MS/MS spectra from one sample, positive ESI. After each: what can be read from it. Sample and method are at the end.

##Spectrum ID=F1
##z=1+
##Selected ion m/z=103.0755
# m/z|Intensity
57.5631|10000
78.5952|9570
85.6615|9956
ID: Composition C5H11O2+; not identified further. This scan alone may not settle the call. Much of the strong signal is not assigned to this ion. Eluted at 801 s. CE 35.

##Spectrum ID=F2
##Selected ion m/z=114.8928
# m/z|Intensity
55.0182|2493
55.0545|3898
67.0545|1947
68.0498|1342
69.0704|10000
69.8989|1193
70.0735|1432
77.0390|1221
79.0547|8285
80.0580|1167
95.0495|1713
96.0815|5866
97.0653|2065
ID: Formula: undetermined. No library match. The spectrum may be mixed. Eluted at 799 s. CE 35.

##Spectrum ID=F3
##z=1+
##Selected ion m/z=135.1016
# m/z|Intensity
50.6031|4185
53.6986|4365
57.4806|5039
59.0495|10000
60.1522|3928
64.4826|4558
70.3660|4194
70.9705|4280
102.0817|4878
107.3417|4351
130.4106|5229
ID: Likely formula C6H14O3 ([M+H]+, ion C6H15O3+). Much of the strong signal is not assigned to this ion. Eluted at 795 s. CE 35.

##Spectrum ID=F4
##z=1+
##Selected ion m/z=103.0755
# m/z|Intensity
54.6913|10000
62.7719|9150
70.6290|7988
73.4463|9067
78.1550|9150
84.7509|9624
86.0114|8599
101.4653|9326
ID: Composition C5H11O2+; not identified further. This scan alone may not settle the call. Much of the strong signal is not assigned to this ion. Eluted at 796 s. CE 35.

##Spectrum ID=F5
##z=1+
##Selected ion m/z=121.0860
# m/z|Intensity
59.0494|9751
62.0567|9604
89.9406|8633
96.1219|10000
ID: Likely formula C5H12O3 ([M+H]+, ion C5H13O3+). Much of the strong signal is not assigned to this ion. Eluted at 795 s. CE 35.

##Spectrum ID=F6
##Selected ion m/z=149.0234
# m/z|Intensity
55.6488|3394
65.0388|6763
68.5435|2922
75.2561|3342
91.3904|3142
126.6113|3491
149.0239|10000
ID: Composition C8H5O3+; not identified further. This scan alone may not settle the call. Eluted at 794 s. CE 35.

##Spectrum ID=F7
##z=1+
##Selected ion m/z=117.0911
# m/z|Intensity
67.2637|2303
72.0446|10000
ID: Composition C6H13O2+; not identified further. This scan alone may not settle the call. Much of the strong signal is not assigned to this ion. Eluted at 801 s. CE 35.

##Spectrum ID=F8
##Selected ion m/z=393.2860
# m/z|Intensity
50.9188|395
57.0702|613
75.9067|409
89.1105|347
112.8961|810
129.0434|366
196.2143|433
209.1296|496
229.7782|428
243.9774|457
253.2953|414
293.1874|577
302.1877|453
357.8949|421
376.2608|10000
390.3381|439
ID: Best ion formula, uncertain: C21H37N4O3+. Eluted at 796 s. CE 35.
Annotated peaks: m/z 57.0702 C4H9+; m/z 209.1296 C11H17N2O2+; m/z 293.1874 C16H25N2O3+; m/z 376.2608 C21H34N3O3+

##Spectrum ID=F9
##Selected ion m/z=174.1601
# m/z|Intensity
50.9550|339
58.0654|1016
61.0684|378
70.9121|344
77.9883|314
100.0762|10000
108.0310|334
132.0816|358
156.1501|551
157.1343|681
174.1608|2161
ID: [M+H]+ of C8H19N3O; best candidate, uncertain: N-[3-(3-aminopropylamino)propyl]acetamide, CC(=O)NCCCNCCCN. Class: Carboxylic acids and derivatives. Eluted at 797 s. CE 35.
Annotated peaks: m/z 58.0654 C3H8N+; m/z 100.0762 C5H10NO+; m/z 156.1501 C8H18N3+; m/z 157.1343 C8H17N2O+; m/z 174.1608 C8H20N3O+ precursor
Chance of each structure for C8H19N3O [M+H]+: N-[3-(3-aminopropylamino)propyl]acetamide, CC(=O)NCCCNCCCN, p=0.51; none of these, p=0.49

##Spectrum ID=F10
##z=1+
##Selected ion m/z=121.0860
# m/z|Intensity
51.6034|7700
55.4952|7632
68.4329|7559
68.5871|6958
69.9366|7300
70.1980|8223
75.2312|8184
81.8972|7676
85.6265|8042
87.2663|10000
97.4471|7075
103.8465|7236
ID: Best ion formula, uncertain: C5H13O3+. This ion alone may not settle the call. Much of the strong signal is not assigned to this ion. Eluted at 801 s. CE 35.

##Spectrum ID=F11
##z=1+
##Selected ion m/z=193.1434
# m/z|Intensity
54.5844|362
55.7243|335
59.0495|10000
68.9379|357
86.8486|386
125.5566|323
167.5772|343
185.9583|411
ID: Likely formula C9H20O4 ([M+H]+, ion C9H21O4+). Eluted at 795 s. CE 35.
Annotated peaks: m/z 59.0495 C3H7O+

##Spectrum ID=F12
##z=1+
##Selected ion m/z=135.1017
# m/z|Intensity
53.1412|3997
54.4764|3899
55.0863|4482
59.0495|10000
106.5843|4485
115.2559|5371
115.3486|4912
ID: Composition C6H15O3+; not identified further. This scan alone may not settle the call. Much of the strong signal is not assigned to this ion. Eluted at 800 s. CE 35.

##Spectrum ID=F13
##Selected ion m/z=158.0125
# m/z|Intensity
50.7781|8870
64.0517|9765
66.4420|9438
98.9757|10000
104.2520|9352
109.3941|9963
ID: Likely inorganic or metal-containing ion. This scan alone may not settle the call. Eluted at 799 s. CE 35.

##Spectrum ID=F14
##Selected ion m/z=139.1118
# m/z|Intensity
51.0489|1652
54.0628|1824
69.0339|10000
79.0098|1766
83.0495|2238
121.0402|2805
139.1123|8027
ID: Likely formula C9H14O ([M+H]+, ion C9H15O+). This scan alone may not settle the call. Eluted at 793 s. CE 35.
Annotated peaks: m/z 69.0339 C4H5O+; m/z 83.0495 C5H7O+; m/z 139.1123 C9H15O+ precursor
Chance of each structure for C9H14O [M+H]+: Isophorone, CC1=CC(=O)CC(C)(C)C1, p=0.33; 2-pentylfuran, CCCCCc1ccco1, p=0.05; Nona-2,5-dien-4-one, CC=CC(=O)C=CCCC, p=0.03; none of these, p=0.59

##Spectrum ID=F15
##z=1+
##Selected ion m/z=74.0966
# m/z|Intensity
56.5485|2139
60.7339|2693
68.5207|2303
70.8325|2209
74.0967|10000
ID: Best ion formula, uncertain: C4H12N+. This scan alone may not settle the call. Eluted at 792 s. CE 35.

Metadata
Organism or sample type: Vibrio cholerae
MS platform: Thermo Fusion Orbitrap
Strain: N16961 background
Method: hilic pos
Material: bacterial cells
Sample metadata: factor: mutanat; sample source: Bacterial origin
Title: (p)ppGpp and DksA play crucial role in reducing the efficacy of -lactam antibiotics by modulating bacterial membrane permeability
